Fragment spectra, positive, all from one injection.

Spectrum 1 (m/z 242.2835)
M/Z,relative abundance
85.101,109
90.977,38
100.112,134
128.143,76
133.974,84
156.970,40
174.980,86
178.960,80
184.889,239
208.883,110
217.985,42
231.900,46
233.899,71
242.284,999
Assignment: Tentative composition C16H36N+. Observed at 9.6 min.

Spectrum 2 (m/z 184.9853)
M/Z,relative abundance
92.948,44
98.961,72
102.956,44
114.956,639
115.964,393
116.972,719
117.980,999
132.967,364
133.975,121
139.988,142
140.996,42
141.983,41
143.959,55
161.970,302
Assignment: Likely inorganic or metal-containing ion. (p = 0.80). Observed at 9.6 min.

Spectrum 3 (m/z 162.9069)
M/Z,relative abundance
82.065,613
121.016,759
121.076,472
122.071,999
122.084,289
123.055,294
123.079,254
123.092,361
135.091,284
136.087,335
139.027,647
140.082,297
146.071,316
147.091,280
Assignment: No annotation. Observed at 9.6 min.

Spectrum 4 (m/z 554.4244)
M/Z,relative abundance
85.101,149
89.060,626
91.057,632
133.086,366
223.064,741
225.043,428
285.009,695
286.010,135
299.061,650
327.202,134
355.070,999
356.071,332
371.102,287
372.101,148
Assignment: Likely siloxane background ion. (p = 0.95). Observed at 9.5 min.

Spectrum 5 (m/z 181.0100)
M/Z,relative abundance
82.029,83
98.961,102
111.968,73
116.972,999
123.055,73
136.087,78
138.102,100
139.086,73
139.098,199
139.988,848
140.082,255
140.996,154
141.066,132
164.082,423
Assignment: No annotation. Observed at 9.6 min.

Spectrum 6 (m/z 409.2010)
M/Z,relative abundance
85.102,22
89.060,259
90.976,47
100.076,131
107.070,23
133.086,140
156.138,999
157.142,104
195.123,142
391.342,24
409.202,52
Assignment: Candidate ion formulas, none certain: C17H33N2O7S+, score 0.15. Observed at 9.5 min.

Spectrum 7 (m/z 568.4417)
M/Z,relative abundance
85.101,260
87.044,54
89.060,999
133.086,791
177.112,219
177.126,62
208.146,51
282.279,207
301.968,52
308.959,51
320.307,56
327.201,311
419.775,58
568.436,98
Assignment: Tentative composition C29H62NO9+. (p = 0.68). Observed at 9.6 min.
Annotated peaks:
  85.101 C6H13+
  87.044 C4H7O2+
  89.060 C4H9O2+
  133.086 C6H13O3+
  177.112 C8H17O4+
  282.279 C18H36NO+
  327.201 C14H31O8+
  568.436 precursor

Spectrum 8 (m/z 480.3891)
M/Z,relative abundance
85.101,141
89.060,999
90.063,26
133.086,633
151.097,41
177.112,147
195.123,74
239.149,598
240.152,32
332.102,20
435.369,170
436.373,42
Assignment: Tentative composition C25H54NO7+. (p = 0.66). Observed at 9.6 min.
Annotated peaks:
  85.101 C6H13+
  151.097 C6H15O4+
  195.123 C8H19O5+
  239.149 C10H23O6+
  435.369 C24H51O6+ (loss of CH3NO)

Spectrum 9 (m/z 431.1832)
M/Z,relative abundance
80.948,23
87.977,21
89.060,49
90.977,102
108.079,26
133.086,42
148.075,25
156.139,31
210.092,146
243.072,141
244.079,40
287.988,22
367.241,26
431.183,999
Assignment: Unassigned. Observed at 9.5 min.

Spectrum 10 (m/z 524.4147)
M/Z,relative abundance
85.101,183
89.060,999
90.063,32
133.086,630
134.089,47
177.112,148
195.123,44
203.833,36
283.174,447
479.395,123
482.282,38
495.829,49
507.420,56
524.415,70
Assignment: C27H58NO8+; most likely C27H54O8 as [M+NH4]+. No structure assigned. (p = 0.74). Observed at 9.6 min.
Annotated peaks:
  85.101 C6H13+
  195.123 C8H19O5+
  283.174 C12H27O7+
  479.395 C26H55O7+ (loss of CH3NO)
  524.415 precursor

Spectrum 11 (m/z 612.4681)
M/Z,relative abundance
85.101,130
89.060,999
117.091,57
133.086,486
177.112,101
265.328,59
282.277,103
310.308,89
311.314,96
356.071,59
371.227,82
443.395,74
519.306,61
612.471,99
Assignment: Tentative composition C31H66NO10+. (p = 0.51). Observed at 9.6 min.
Annotated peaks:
  85.101 C6H13+
  89.060 C4H9O2+
  117.091 C6H13O2+
  133.086 C6H13O3+
  177.112 C8H17O4+
  371.227 C16H35O9+
  612.471 precursor

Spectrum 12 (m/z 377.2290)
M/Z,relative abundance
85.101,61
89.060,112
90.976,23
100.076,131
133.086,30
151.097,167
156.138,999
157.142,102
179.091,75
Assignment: Candidate ion formulas, none certain: C17H33N2O7+, score 0.48. Observed at 9.5 min.

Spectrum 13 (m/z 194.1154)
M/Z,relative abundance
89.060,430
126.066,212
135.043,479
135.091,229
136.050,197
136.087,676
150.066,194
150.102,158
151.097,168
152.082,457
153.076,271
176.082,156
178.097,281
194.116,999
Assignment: No confident match or formula. Observed at 9.6 min.

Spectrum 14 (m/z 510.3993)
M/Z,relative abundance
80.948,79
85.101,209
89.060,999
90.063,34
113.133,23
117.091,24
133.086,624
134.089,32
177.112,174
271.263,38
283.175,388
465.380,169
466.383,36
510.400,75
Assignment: C26H56NO8+; most likely C26H52O8 as [M+NH4]+. No structure assigned. (p = 0.74). Observed at 9.5 min.
Annotated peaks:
  85.101 C6H13+
  89.060 C4H9O2+
  133.086 C6H13O3+
  177.112 C8H17O4+
  283.175 C12H27O7+
  465.380 C25H53O7+ (loss of CH3NO)
  510.400 precursor

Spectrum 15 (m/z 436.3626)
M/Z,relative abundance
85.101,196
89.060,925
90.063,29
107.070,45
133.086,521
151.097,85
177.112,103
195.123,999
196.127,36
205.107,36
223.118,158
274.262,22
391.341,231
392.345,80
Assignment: C23H50NO6+; most likely C23H46O6 as [M+NH4]+. No structure assigned. Class: Carboxylic acids and derivatives. (p = 0.81). Observed at 9.6 min.
Structure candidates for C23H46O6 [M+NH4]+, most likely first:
  CCCCCCCCCCCCCCOCCOCCOCCOCCOC=O (in silico) (0.14)
  none of these (0.86)
Annotated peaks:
  85.101 C6H13+
  107.070 C4H11O3+
  151.097 C6H15O4+
  195.123 C8H19O5+
  223.118 C9H19O6+
  391.341 C22H47O5+ (loss of CH3NO)

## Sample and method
MS platform: Q Exactive
Run type: blank
Study: ONR MouseStudy
